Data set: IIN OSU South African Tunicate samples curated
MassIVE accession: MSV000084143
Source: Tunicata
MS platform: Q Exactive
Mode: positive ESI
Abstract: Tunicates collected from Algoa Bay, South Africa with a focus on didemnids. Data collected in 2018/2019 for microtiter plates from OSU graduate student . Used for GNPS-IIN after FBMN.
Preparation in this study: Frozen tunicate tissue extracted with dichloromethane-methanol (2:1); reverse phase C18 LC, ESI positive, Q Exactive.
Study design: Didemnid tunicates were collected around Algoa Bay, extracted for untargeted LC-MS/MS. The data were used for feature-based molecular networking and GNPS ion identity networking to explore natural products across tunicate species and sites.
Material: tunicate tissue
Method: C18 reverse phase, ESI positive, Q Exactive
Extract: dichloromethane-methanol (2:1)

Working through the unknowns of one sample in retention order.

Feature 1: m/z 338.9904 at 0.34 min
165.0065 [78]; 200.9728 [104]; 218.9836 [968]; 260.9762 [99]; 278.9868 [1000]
Likely inorganic or metal-containing ion. (p = 0.80)

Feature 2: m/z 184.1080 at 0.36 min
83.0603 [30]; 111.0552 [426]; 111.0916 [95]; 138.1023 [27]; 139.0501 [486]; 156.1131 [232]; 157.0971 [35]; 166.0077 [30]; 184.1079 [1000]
Likely formula C8H13N3O2 ([M+H]+, ion C8H14N3O2+). (p = 0.70).
Fragment ions: 184.1079 C8H14N3O2+ precursor | 157.0971 C7H13N2O2+ (loss of HCN) | 156.1131 C7H14N3O+ (loss of CO) | 139.0501 C6H7N2O2+ (loss of C2H7N) | 138.1023 C7H12N3+ (loss of CH2O2) | 111.0916 C6H11N2+ (loss of C2H3NO2) | 111.0552 C5H7N2O+ (loss of C3H7NO) | 83.0603 C4H7N2+

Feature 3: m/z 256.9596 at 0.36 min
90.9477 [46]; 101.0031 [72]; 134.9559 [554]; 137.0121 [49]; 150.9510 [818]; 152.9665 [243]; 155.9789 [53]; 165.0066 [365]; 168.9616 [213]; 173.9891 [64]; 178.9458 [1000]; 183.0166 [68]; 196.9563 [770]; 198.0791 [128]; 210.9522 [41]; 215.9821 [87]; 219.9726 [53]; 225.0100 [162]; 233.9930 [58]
Likely inorganic or metal-containing ion. (p = 0.80)

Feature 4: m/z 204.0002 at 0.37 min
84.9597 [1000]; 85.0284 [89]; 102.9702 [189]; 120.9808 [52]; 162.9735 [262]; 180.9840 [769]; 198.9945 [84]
Likely inorganic or metal-containing ion. (p = 0.80)

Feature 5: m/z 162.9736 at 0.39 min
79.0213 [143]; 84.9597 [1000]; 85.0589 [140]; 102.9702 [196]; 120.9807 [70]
Likely inorganic or metal-containing ion. (p = 0.80)

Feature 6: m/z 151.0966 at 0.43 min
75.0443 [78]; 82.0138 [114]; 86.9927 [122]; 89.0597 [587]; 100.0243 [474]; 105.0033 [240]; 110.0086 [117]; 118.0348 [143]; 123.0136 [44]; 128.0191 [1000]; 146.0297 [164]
The ion is C6H15O4+. Much of the strong signal is not assigned to this ion.

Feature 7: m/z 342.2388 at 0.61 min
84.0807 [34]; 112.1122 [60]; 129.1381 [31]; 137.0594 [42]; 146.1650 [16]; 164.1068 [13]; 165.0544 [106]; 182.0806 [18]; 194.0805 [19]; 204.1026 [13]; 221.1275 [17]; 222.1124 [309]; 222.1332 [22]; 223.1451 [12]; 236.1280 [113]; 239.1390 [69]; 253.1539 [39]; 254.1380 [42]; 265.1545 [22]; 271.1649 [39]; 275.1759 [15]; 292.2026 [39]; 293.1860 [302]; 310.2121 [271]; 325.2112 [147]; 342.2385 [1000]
Tentative composition C17H32N3O4+. (p = 0.59).
Fragment ions: 342.2385 C17H32N3O4+ precursor | 325.2112 C17H29N2O4+ (loss of NH3) | 310.2121 C16H28N3O3+ (loss of CH4O) | 293.1860 C16H25N2O3+ (loss of CH7NO) | 292.2026 C16H26N3O2+ (loss of CH6O2) | 275.1759 C16H23N2O2+ (loss of CH9NO2) | 271.1649 C13H23N2O4+ (loss of C4H9N) | 265.1545 C14H21N2O3+ (loss of C3H11NO) | 254.1380 C13H20NO4+ (loss of C4H12N2) | 253.1539 C13H21N2O3+ (loss of C4H11NO) | 239.1390 C12H19N2O3+ | 223.1451 C12H19N2O2+ | 182.0806 C9H12NO3+ | 165.0544 C9H9O3+ | 164.1068 C10H14NO+ | 146.1650 C7H20N3+ | 137.0594 C8H9O2+ | 129.1381 C7H17N2+ | 112.1122 C7H14N+ | 84.0807 C5H10N+

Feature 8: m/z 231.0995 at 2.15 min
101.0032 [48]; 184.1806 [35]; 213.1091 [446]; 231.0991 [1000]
Tentative composition C9H20KO4+. Another ion of the same compound would help confirm this.

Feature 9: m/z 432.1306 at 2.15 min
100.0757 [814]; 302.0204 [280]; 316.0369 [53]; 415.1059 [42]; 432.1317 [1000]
Tentative formulas, best first: C21H22NO9+ 0.86. Small ions: 100.0757 C5H10NO+.

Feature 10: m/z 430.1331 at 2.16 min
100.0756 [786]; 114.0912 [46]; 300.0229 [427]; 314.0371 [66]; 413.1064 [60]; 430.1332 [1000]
Tentative formulas, best first: C18H29BrN3O4+ 0.14. Small ions: 100.0756 C5H10NO+.

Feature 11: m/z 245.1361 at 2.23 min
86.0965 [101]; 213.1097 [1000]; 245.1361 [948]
Losses from the precursor: CH4O to 213.1097. Small ions: 86.0965 C5H12N+.

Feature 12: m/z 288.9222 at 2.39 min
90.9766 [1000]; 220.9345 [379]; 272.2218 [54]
Likely inorganic or metal-containing ion. (p = 0.80)

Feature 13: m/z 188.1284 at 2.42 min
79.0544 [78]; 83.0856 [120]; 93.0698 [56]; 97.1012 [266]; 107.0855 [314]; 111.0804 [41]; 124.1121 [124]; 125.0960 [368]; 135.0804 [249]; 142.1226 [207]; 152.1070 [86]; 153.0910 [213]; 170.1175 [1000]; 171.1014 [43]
[M+H]+ of C9H17NO3; best candidate, uncertain: 9-amino-9-oxononanoic acid, NC(=O)CCCCCCCC(=O)O. Class: Fatty Acyls. (p = 0.53).
Fragment ions: 171.1014 C9H15O3+ (loss of NH3) | 170.1175 C9H16NO2+ (loss of H2O) | 153.0910 C9H13O2+ (loss of H2O + NH3) | 152.1070 C9H14NO+ (loss of 2 H2O) | 142.1226 C8H16NO+ (loss of CH2O2) | 135.0804 C9H11O+ (loss of 2 H2O + NH3) | 125.0960 C8H13O+ (loss of CH5NO2) | 124.1121 C8H14N+ (loss of CH2O2 + H2O) | 111.0804 C7H11O+ (loss of C2H7NO2) | 107.0855 C8H11+ (loss of CH7NO3) | 97.1012 C7H13+ (loss of C2H5NO3) | 93.0698 C7H9+ (loss of C2H9NO3) | 83.0856 C6H11+ | 79.0544 C6H7+
Structure candidates for C9H17NO3 [M+H]+, most likely first: 9-amino-9-oxononanoic acid, NC(=O)CCCCCCCC(=O)O, p=53% | 8-amino-7-oxononanoic acid, CC(N)C(=O)CCCCCC(=O)O, p=7% | 8-amino-2-methyl-8-oxooctanoic acid, CC(CCCCCC(N)=O)C(=O)O, p=5% | none of these, p=35%

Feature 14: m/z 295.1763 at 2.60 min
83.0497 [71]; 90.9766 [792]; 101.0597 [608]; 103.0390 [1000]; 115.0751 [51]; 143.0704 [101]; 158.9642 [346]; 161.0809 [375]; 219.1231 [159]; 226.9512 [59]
Small ions: 103.0390 C4H7O3+, 101.0597 C5H9O2+, 83.0497 C5H7O+.

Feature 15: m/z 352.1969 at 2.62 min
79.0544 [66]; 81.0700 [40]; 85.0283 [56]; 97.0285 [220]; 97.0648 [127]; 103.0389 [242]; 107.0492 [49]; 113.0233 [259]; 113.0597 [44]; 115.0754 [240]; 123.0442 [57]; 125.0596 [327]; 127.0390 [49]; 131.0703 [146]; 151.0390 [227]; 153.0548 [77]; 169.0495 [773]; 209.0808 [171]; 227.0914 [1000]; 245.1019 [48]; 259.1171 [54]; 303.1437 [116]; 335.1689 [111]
Likely formula C15H26O8 ([M+NH4]+, ion C15H30NO8+). (p = 0.98).
Fragment ions: 335.1689 C15H27O8+ (loss of NH3) | 303.1437 C14H23O7+ (loss of CH7NO) | 259.1171 C12H19O6+ (loss of C3H11NO2) | 169.0495 C8H9O4+ | 153.0548 C8H9O3+ | 151.0390 C8H7O3+ | 131.0703 C6H11O3+ | 127.0390 C6H7O3+ | 125.0596 C7H9O2+ | 123.0442 C7H7O2+ | 115.0754 C6H11O2+ | 113.0597 C6H9O2+ | 113.0233 C5H5O3+ | 107.0492 C7H7O+ | 103.0389 C4H7O3+ | 97.0648 C6H9O+ | 97.0285 C5H5O2+ | 85.0283 C4H5O2+ | 81.0700 C6H9+ | 79.0544 C6H7+

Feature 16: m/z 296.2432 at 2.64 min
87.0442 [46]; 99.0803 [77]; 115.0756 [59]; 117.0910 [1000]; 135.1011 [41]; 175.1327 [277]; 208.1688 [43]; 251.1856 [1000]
[M+NH4]+ of C14H30O5; best candidate, uncertain: CCOCC(C)OCC(C)OCC(C)OCC(C)O. Class: Organooxygen compounds. (p = 0.62).
Fragment ions: 251.1856 C12H27O5+ (loss of C2H7N) | 208.1688 C13H22NO+ (loss of CH12O4) | 135.1011 C6H15O3+ | 117.0910 C6H13O2+ | 115.0756 C6H11O2+ | 99.0803 C6H11O+ | 87.0442 C4H7O2+
Structure candidates for C14H30O5 [M+NH4]+, most likely first: CCOCC(C)OCC(C)OCC(C)OCC(C)O, p=62% | 2-[2-[2-(2-ethoxypropoxy)propoxy]propoxy]propan-1-ol, CCOC(C)COC(C)COC(C)COC(C)CO, p=6% | none of these, p=32%

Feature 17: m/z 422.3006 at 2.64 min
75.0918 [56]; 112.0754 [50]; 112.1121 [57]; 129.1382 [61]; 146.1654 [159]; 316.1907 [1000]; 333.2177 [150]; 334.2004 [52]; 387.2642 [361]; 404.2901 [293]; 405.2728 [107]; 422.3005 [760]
Tentative composition C23H40N3O4+. (p = 0.64).
Fragment ions: 422.3005 C23H40N3O4+ precursor | 405.2728 C23H37N2O4+ (loss of NH3) | 404.2901 C23H38N3O3+ (loss of H2O) | 387.2642 C23H35N2O3+ (loss of H2O + NH3) | 334.2004 C19H28NO4+ (loss of C4H12N2) | 333.2177 C19H29N2O3+ (loss of C4H11NO) | 146.1654 C7H20N3+ | 129.1382 C7H17N2+ | 112.1121 C7H14N+ | 112.0754 C6H10NO+ | 75.0918 C3H11N2+

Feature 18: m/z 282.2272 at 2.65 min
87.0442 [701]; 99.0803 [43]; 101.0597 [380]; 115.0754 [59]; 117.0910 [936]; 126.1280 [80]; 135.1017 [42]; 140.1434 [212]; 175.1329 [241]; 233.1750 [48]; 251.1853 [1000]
Losses from the precursor: CH5N to 251.1853. Small ions: 126.1280 C8H16N+.

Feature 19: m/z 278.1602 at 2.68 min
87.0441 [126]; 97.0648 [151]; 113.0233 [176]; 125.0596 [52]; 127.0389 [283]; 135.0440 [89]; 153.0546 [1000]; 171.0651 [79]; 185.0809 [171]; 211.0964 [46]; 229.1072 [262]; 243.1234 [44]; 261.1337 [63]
Small ions: 97.0648 C6H9O+, 87.0441 C4H7O2+.
